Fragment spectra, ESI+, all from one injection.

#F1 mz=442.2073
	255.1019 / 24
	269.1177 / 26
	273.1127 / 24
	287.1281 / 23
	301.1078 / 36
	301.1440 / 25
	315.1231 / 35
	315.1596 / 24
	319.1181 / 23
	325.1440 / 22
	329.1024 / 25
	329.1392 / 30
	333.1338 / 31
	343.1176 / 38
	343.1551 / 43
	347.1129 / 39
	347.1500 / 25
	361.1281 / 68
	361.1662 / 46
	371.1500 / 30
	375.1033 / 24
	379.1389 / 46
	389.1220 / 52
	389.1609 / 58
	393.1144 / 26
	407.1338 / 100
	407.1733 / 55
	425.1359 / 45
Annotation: Likely formula C21H28O9 ([M+NH4]+, ion C21H32NO9+). RT = 4.9 min

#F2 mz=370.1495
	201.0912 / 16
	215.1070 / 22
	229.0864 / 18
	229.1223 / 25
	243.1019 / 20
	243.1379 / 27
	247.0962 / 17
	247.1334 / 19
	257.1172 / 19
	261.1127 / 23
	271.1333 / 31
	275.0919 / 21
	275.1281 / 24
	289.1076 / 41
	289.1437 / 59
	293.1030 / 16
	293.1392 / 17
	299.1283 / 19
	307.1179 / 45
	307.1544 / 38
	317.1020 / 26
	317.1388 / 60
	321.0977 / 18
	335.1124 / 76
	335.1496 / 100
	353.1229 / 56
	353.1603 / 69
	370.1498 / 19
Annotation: Likely formula C17H20O8 ([M+NH4]+, ion C17H24NO8+). RT = 4.9 min

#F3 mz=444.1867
	243.1017 / 26 (C15H15O3+)
	257.1176 / 22
	271.0967 / 22
	275.1278 / 19 (C16H19O4+ (C4H11NO6 lost))
	285.1124 / 28 (C17H17O4+ (C3H13NO6 lost))
	289.1073 / 26
	299.1281 / 28 (C18H19O4+ (C2H11NO6 lost))
	303.1230 / 37 (C17H19O5+ (C3H11NO5 lost))
	313.1069 / 24
	317.1019 / 22
	317.1385 / 34 (C18H21O5+ (C2H9NO5 lost))
	321.1336 / 20 (C17H21O6+ (C3H9NO4 lost))
	331.1177 / 43 (C18H19O6+ (C2H11NO4 lost))
	335.1127 / 20 (C17H19O7+ (C3H11NO3 lost))
	345.1331 / 45
	345.1700 / 22
	349.1284 / 45 (C18H21O7+ (C2H9NO3 lost))
	359.1125 / 24
	363.1440 / 67 (C19H23O7+ (CH7NO3 lost))
	367.1393 / 26 (C18H23O8+ (C2H7NO2 lost))
	373.1255 / 28
	377.1234 / 39 (C19H21O8+ (CH9NO2 lost))
	381.1549 / 38 (C19H25O8+ (CH5NO2 lost))
	391.1383 / 74
	391.1776 / 21
	395.1351 / 30 (C19H23O9+ (CH7NO lost))
	409.1494 / 100
	427.1621 / 39 (C20H27O10+ (NH3 lost))
Annotation: Likely formula C20H26O10 ([M+NH4]+, ion C20H30NO10+). (p = 0.99). RT = 4.9 min

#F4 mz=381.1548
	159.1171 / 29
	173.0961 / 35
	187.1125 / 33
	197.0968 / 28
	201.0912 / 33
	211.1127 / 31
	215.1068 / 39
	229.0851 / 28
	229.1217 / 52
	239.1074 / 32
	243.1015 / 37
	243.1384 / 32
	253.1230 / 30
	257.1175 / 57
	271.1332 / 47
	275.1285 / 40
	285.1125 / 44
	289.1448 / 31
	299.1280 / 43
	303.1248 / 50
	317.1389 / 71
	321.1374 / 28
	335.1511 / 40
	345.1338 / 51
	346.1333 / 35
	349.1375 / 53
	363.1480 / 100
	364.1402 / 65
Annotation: Precursor loses 2 H2O to 345.1338, CH2O2 to 335.1511, CH2O2 + H2O to 317.1389, C6H12O6 to 201.0912. By mass alone: 159.1171 C12H15+. RT = 4.9 min

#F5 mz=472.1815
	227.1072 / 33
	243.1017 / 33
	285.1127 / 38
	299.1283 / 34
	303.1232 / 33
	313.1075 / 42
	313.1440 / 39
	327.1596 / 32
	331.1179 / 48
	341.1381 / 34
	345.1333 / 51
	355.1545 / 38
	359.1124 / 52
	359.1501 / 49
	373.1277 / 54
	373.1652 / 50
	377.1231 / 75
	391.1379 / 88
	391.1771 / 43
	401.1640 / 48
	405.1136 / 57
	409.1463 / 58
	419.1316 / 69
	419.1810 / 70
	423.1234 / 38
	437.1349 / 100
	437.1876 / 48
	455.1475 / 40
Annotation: The ion is C21H30NO11+. RT = 4.9 min

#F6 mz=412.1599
	215.1067 / 19 (C14H15O2+ (C5H11NO7 lost))
	227.1070 / 20 (C15H15O2+ (C4H11NO7 lost))
	229.1222 / 21
	243.1018 / 19 (C15H15O3+ (C4H11NO6 lost))
	257.1178 / 20 (C16H17O3+ (C3H9NO6 lost))
	271.0971 / 18 (C16H15O4+ (C3H11NO5 lost))
	271.1333 / 29 (C17H19O3+ (C2H7NO6 lost))
	285.1129 / 21 (C17H17O4+ (C2H9NO5 lost))
	285.1489 / 29 (C18H21O3+ (CH5NO6 lost))
	299.1284 / 23 (C18H19O4+ (CH7NO5 lost))
	303.1230 / 27 (C17H19O5+ (C2H7NO4 lost))
	303.1592 / 21 (C18H23O4+ (CH3NO5 lost))
	313.1071 / 18 (C18H17O5+ (CH9NO4 lost))
	313.1438 / 45
	317.1024 / 24 (C17H17O6+ (C2H9NO3 lost))
	317.1392 / 26 (C18H21O5+ (CH5NO4 lost))
	331.1179 / 41 (C18H19O6+ (CH7NO3 lost))
	331.1549 / 61
	335.1501 / 19 (C18H23O6+ (CH3NO3 lost))
	341.1388 / 23
	349.1283 / 47 (C18H21O7+ (CH5NO2 lost))
	349.1660 / 32
	359.1119 / 27
	359.1498 / 68
	377.1221 / 59
	377.1607 / 100
	395.1336 / 44
	395.1713 / 52
Annotation: Likely formula C19H22O9 ([M+NH4]+, ion C19H26NO9+). (p = 0.89). RT = 5.0 min

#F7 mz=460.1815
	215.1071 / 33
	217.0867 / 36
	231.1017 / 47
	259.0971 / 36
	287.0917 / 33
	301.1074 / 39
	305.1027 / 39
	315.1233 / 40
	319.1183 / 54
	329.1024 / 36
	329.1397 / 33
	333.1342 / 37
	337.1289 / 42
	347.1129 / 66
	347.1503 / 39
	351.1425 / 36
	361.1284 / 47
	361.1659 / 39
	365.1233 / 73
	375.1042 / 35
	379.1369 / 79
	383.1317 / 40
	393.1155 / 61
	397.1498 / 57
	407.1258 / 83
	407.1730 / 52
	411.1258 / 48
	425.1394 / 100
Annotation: Likely formula C20H26O11 ([M+NH4]+, ion C20H30NO11+). RT = 5.0 min

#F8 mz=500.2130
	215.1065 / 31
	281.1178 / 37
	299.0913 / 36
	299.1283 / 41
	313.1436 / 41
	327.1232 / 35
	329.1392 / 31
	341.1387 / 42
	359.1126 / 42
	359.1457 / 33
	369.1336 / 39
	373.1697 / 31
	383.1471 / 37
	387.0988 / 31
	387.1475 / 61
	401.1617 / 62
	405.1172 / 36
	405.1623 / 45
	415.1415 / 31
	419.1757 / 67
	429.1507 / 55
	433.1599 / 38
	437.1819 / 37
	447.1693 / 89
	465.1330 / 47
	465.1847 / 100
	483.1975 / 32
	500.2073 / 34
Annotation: The ion is C23H34NO11+. This scan alone may not settle the call. RT = 5.0 min

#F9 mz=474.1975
	167.0710 / 41 (C9H11O3+)
	243.1023 / 37 (C15H15O3+)
	255.1018 / 39 (C16H15O3+)
	273.1126 / 46
	283.0970 / 37
	287.1277 / 47
	301.1071 / 59
	315.1227 / 57 (C18H19O5+ (C3H13NO6 lost))
	319.1177 / 48
	329.1024 / 39 (C18H17O6+ (C3H15NO5 lost))
	333.1339 / 55 (C18H21O6+ (C3H11NO5 lost))
	343.1176 / 56
	347.1122 / 44
	347.1496 / 43 (C19H23O6+ (C2H9NO5 lost))
	357.1333 / 38
	361.1283 / 78 (C19H21O7+ (C2H11NO4 lost))
	365.1229 / 49
	375.1440 / 65 (C20H23O7+ (CH9NO4 lost))
	379.0942 / 36
	379.1416 / 85 (C19H23O8+ (C2H9NO3 lost))
	389.1204 / 62
	393.1567 / 88 (C20H25O8+ (CH7NO3 lost))
	403.1351 / 49
	407.1355 / 78 (C20H23O9+ (CH9NO2 lost))
	411.1703 / 65
	421.1467 / 97
	425.1514 / 44
	439.1617 / 100 (C21H27O10+ (H2O + NH3 lost))
Annotation: Likely formula C21H28O11 ([M+NH4]+, ion C21H32NO11+). (p = 0.90). RT = 5.0 min

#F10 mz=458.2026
	243.1019 / 26 (C15H15O3+)
	271.0971 / 27
	285.1127 / 32
	289.1078 / 28
	299.1287 / 42 (C18H19O4+ (C3H13NO6 lost))
	303.1237 / 39
	313.1440 / 28 (C19H21O4+ (C2H11NO6 lost))
	317.1028 / 28
	317.1394 / 45 (C18H21O5+ (C3H11NO5 lost))
	327.1234 / 28 (C19H19O5+ (C2H13NO5 lost))
	331.1182 / 29 (C18H19O6+ (C3H13NO4 lost))
	331.1551 / 30 (C19H23O5+ (C2H9NO5 lost))
	345.1339 / 56 (C19H21O6+ (C2H11NO4 lost))
	349.1285 / 28 (C18H21O7+ (C3H11NO3 lost))
	359.1499 / 58 (C20H23O6+ (CH9NO4 lost))
	363.1068 / 33
	363.1447 / 50 (C19H23O7+ (C2H9NO3 lost))
	373.1285 / 32 (C20H21O7+ (CH11NO3 lost))
	377.1221 / 32
	377.1608 / 68 (C20H25O7+ (CH7NO3 lost))
	387.1408 / 36
	391.1426 / 46
	395.1247 / 27
	395.1764 / 35
	405.1550 / 89 (C21H25O8+ (2 H2O + NH3 lost))
	409.1570 / 32
	423.1692 / 100
	441.1841 / 33
Annotation: Likely formula C21H28O10 ([M+NH4]+, ion C21H32NO10+). (p = 0.97). RT = 5.2 min

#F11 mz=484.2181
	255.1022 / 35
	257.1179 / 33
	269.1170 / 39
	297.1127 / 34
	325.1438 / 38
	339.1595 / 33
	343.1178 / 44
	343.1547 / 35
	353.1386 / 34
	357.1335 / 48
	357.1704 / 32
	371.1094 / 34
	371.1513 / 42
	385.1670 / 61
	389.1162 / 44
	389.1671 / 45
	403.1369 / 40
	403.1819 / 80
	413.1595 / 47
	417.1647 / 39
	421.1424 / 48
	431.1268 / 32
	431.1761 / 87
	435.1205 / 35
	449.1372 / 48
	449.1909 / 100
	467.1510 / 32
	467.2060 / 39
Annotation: The ion is C23H34NO10+. RT = 5.3 min

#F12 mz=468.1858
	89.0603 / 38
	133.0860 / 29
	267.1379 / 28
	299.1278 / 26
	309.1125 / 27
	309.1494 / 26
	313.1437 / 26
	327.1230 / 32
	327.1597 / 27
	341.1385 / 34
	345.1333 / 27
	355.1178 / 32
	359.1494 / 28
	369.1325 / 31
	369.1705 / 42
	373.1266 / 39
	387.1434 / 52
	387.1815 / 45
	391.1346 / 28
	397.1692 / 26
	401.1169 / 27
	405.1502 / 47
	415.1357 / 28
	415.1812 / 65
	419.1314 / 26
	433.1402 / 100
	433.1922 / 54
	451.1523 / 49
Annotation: Ion formula probably C22H30NO10+. RT = 5.4 min

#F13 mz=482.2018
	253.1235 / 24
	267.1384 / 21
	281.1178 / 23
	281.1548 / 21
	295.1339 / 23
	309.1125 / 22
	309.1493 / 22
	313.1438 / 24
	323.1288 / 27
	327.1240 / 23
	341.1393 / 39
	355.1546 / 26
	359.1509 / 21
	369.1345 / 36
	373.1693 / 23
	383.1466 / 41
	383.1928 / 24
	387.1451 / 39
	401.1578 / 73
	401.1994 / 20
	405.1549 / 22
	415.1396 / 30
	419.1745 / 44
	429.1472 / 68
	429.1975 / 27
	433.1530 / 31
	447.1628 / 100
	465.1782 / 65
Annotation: Precursor loses NH3 to 465.1782. RT = 5.4 min

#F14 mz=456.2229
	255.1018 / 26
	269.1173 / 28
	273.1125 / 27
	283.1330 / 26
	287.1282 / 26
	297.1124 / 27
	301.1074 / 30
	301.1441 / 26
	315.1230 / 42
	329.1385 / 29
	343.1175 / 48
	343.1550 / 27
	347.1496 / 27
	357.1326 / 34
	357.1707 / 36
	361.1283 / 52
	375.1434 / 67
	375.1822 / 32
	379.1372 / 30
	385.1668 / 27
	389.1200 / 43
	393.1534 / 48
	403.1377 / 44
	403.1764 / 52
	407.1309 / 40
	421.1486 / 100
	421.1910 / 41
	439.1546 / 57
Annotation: Likely formula C22H30O9 ([M+NH4]+, ion C22H34NO9+). RT = 5.4 min

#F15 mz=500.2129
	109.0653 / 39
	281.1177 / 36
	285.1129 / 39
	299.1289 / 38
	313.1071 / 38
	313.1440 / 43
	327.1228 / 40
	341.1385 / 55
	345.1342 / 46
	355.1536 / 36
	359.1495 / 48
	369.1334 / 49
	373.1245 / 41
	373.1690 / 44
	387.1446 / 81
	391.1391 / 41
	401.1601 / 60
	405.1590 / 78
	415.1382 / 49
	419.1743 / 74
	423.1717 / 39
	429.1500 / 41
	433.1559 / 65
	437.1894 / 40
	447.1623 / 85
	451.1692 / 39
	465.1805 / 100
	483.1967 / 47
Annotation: The ion is C23H34NO11+. RT = 5.4 min

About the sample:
Source given for the study: environmental samples
Instrument: Q Exactive
Preparation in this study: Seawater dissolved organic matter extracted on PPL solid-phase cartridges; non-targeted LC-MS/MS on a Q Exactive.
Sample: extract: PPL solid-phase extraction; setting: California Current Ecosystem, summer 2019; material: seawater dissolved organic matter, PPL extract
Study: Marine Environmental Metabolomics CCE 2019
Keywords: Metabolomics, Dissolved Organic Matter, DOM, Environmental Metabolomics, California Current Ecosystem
